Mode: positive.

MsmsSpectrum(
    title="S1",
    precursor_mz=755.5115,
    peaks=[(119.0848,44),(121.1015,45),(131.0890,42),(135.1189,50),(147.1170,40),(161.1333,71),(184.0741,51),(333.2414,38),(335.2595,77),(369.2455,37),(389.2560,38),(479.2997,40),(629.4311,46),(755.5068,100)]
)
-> Fragments with one fitting formula: 161.1333 C12H17+, 147.1170 C11H15+, 121.1015 C9H13+. RT 599 s.

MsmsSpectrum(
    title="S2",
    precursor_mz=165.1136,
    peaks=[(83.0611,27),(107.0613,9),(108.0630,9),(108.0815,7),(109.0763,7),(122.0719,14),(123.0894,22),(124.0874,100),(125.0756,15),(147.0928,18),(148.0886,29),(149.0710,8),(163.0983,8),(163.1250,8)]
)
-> Tentative composition C8H13N4+. RT 787 s.
Peak assignments: 124.0874 C6H10N3+ (C2H3N lost) | 122.0719 C6H8N3+ (C2H5N lost) | 109.0763 C6H9N2+ (C2H4N2 lost) | 108.0815 C7H10N+ (CH3N3 lost) | 107.0613 C6H7N2+ (C2H6N2 lost) | 83.0611 C4H7N2+ (C4H6N2 lost)

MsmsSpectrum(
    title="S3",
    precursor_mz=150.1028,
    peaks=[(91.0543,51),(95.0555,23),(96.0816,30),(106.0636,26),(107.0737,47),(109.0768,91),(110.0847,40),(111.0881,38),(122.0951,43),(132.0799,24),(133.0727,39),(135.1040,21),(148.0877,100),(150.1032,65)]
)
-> Tentative composition C8H12N3+. RT 789 s.

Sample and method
Source given for the study: food metagenome
MS platform: maXis
Extract: ethanol
Setting: food
Material: borage blue leaf
Food type: Borage
Method: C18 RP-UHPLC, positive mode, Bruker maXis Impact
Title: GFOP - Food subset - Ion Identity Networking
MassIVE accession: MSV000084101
